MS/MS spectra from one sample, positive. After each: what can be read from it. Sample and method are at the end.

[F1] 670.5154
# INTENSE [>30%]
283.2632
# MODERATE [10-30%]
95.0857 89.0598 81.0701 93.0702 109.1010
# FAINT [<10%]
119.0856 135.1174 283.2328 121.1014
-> Tentatively CCCCCCCCCCCCCCCC(=O)OCCOCCOCCOCCOCCOCCOCCOCCOCCO or a related isomer (C34H68O11, [M+NH4]+). It comes off at 7.5 min.
Structure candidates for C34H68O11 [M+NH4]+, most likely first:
CCCCCCCCCCCCCCCC(=O)OCCOCCOCCOCCOCCOCCOCCOCCOCCO, p=0.42
other, p=0.58
Peak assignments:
m/z 81.0701 C6H9+
m/z 89.0598 C4H9O2+
m/z 93.0702 C7H9+
m/z 95.0857 C7H11+
m/z 109.1010 C8H13+
m/z 119.0856 C9H11+
m/z 121.1014 C9H13+
m/z 135.1174 C10H15+
m/z 283.2632 C18H35O2+

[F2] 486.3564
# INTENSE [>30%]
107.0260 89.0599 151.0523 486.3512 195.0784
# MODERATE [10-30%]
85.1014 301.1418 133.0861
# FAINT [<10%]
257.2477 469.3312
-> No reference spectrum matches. Formula candidates: C23H53NO7P+ (100% of fragment height). Fragments with one fitting formula: 133.0861 C6H13O3+, 89.0599 C4H9O2+, 85.1014 C6H13+. Often a marker: 133.0861 (polyethylene glycol unit), 89.0599 (polyethylene glycol unit); isomers are possible. It comes off at 7.5 min.

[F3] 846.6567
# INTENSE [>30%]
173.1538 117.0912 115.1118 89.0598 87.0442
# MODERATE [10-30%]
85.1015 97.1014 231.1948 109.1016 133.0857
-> Likely formula C43H88O14 ([M+NH4]+, ion C43H92NO14+). It comes off at 7.6 min.
Structure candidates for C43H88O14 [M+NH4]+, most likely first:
CCCCOC(C)COC(C)COC(C)COC(C)COC(C)COC(C)COC(C)COC(C)COC(C)COC(C)COC(C)COC(C)COC(C)CO, p=0.05
CCCCOCC(C)OCC(C)OCC(C)OCC(C)OCC(C)OCC(C)OCC(C)OCC(C)OCC(C)OCC(C)OCC(C)OCC(C)OCC(C)O (in silico), p=0.04
CCCCOCCCOCCCOCCCOCCCOCCCOCCCOCCCOCCCOCCCOCCCOCCCOCCCOCCCO, p=0.03
other, p=0.88
Peak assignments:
m/z 85.1015 C6H13+
m/z 87.0442 C4H7O2+
m/z 89.0598 C4H9O2+
m/z 97.1014 C7H13+
m/z 109.1016 C8H13+
m/z 115.1118 C7H15O+
m/z 117.0912 C6H13O2+
m/z 133.0857 C6H13O3+
m/z 173.1538 C10H21O2+
m/z 231.1948 C13H27O3+

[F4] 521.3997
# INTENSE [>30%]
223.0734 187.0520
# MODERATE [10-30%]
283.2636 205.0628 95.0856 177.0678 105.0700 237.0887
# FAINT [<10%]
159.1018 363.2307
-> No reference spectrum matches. No formula scored well. Fragments with one fitting formula: 159.1018 C8H15O3+, 105.0700 C8H9+, 95.0856 C7H11+. It comes off at 7.6 min.

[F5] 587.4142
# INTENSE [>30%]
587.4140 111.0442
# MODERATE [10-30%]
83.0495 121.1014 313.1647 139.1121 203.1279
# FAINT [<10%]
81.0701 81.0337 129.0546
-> Likely formula C32H58O9 ([M+H]+, ion C32H59O9+). It comes off at 7.6 min.
Peak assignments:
m/z 81.0337 C5H5O+
m/z 81.0701 C6H9+
m/z 83.0495 C5H7O+
m/z 111.0442 C6H7O2+
m/z 121.1014 C9H13+
m/z 129.0546 C6H9O3+
m/z 139.1121 C9H15O+
m/z 203.1279 C10H19O4+
m/z 313.1647 C16H25O6+
m/z 587.4140 precursor

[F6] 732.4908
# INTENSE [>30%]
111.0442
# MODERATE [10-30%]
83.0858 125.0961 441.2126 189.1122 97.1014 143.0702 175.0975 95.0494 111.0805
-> Likely formula C38H66O12 ([M+NH4]+, ion C38H70NO12+). It comes off at 7.6 min.
Peak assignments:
m/z 83.0858 C6H11+
m/z 95.0494 C6H7O+
m/z 97.1014 C7H13+
m/z 111.0442 C6H7O2+
m/z 111.0805 C7H11O+
m/z 125.0961 C8H13O+
m/z 143.0702 C7H11O3+
m/z 175.0975 C8H15O4+
m/z 189.1122 C9H17O4+

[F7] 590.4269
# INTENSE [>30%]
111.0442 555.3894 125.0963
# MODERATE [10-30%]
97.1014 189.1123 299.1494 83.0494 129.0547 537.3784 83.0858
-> Likely formula C31H56O9 ([M+NH4]+, ion C31H60NO9+). It comes off at 7.6 min.
Peak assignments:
m/z 83.0494 C5H7O+
m/z 83.0858 C6H11+
m/z 97.1014 C7H13+
m/z 111.0442 C6H7O2+
m/z 125.0963 C8H13O+
m/z 129.0547 C6H9O3+
m/z 189.1123 C9H17O4+
m/z 299.1494 C15H23O6+
m/z 537.3784 C31H53O7+ loss of 2 H2O + NH3
m/z 555.3894 C31H55O8+ loss of H2O + NH3

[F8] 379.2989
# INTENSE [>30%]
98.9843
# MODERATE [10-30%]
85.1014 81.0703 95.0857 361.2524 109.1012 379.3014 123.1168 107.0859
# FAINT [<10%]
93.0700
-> Ion formula probably C20H44O4P+. A better scan would help confirm this. It comes off at 7.6 min.
Structure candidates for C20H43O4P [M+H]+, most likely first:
didecyl hydrogen phosphate, CCCCCCCCCCOP(=O)(O)OCCCCCCCCCC, p=0.11
other, p=0.89
Peak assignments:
m/z 81.0703 C6H9+
m/z 85.1014 C6H13+
m/z 93.0700 C7H9+
m/z 95.0857 C7H11+
m/z 98.9843 H4O4P+
m/z 107.0859 C8H11+
m/z 109.1012 C8H13+
m/z 123.1168 C9H15+
m/z 379.3014 precursor

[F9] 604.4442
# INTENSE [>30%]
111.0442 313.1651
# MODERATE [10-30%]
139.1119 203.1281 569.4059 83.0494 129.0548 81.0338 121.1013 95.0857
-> Likely formula C32H58O9 ([M+NH4]+, ion C32H62NO9+). It comes off at 7.6 min.
Peak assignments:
m/z 81.0338 C5H5O+
m/z 83.0494 C5H7O+
m/z 95.0857 C7H11+
m/z 111.0442 C6H7O2+
m/z 121.1013 C9H13+
m/z 129.0548 C6H9O3+
m/z 139.1119 C9H15O+
m/z 203.1281 C10H19O4+
m/z 313.1651 C16H25O6+
m/z 569.4059 C32H57O8+ loss of H2O + NH3

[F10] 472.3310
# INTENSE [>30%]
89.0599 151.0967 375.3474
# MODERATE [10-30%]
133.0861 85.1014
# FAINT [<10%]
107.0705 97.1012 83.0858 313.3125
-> Tentatively 2-[2-(2-hexadecoxyethoxy)ethoxy]ethyl hydrogen sulfate, CCCCCCCCCCCCCCCCOCCOCCOCCOS(=O)(=O)O or a related isomer (C22H46O7S, [M+NH4]+). Likely class: Organic sulfuric acids and derivatives. It comes off at 7.6 min.
Structure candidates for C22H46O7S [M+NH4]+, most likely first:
2-[2-(2-hexadecoxyethoxy)ethoxy]ethyl hydrogen sulfate, CCCCCCCCCCCCCCCCOCCOCCOCCOS(=O)(=O)O, p=0.65
other, p=0.35
Peak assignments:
m/z 85.1014 C6H13+
m/z 89.0599 C4H9O2+
m/z 107.0705 C4H11O3+
m/z 133.0861 C6H13O3+
m/z 151.0967 C6H15O4+
m/z 375.3474 C22H47O4+ loss of H3NO3S

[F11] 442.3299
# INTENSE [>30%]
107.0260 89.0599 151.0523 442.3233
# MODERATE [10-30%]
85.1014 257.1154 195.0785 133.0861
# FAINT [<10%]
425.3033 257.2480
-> Ion formula probably C23H44N3O5+. The call may need more than this one scan. It comes off at 7.6 min.

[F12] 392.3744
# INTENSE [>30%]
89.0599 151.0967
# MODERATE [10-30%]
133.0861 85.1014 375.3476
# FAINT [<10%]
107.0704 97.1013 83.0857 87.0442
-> Likely 2-[2-(2-hexadecoxyethoxy)ethoxy]ethanol, CCCCCCCCCCCCCCCCOCCOCCOCCO or a close isomer (C22H46O4, [M+NH4]+). It comes off at 7.6 min.
Structure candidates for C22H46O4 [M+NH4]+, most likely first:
2-[2-(2-hexadecoxyethoxy)ethoxy]ethanol, CCCCCCCCCCCCCCCCOCCOCCOCCO, p=0.71
other, p=0.29
Peak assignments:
m/z 85.1014 C6H13+
m/z 107.0704 C4H11O3+
m/z 151.0967 C6H15O4+
m/z 375.3476 C22H47O4+ loss of NH3

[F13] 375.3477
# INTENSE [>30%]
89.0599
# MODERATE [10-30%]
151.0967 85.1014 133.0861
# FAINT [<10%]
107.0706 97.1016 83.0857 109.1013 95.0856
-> Likely 2-[2-(2-hexadecoxyethoxy)ethoxy]ethanol, CCCCCCCCCCCCCCCCOCCOCCOCCO or a close isomer (C22H46O4, [M+H]+). Likely class: Organooxygen compounds. It comes off at 7.6 min.
Structure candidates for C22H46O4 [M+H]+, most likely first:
2-[2-(2-hexadecoxyethoxy)ethoxy]ethanol, CCCCCCCCCCCCCCCCOCCOCCOCCO, p=0.71
other, p=0.29
Peak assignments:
m/z 85.1014 C6H13+
m/z 107.0706 C4H11O3+
m/z 151.0967 C6H15O4+

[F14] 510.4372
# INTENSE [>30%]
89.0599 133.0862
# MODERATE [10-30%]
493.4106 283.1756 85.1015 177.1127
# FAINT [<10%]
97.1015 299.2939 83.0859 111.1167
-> Tentatively CCCCCCCCCCCCCCCOCCOCCOCCOCCOCCOCCO or a related isomer (C27H56O7, [M+NH4]+). It comes off at 7.6 min.
Structure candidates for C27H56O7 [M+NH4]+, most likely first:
CCCCCCCCCCCCCCCOCCOCCOCCOCCOCCOCCO, p=0.50
other, p=0.50
Peak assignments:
m/z 83.0859 C6H11+
m/z 85.1015 C6H13+
m/z 97.1015 C7H13+
m/z 111.1167 C8H15+
m/z 283.1756 C12H27O7+
m/z 493.4106 C27H57O7+ loss of NH3

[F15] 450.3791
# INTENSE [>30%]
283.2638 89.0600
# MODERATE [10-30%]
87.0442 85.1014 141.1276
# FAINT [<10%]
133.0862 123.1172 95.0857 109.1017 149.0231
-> Likely formula C24H48O6 ([M+NH4]+, ion C24H52NO6+). Some main peaks are unassigned, so the spectrum may be mixed. It comes off at 7.6 min.

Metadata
Source given for the study: Homo sapiens
MS platform: Q Exactive
Study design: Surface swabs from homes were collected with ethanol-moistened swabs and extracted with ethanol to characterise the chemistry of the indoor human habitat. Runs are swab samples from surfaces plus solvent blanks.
Setting: house
Extract: ethanol
Material: surface swab
Study: Homechem LCMS data
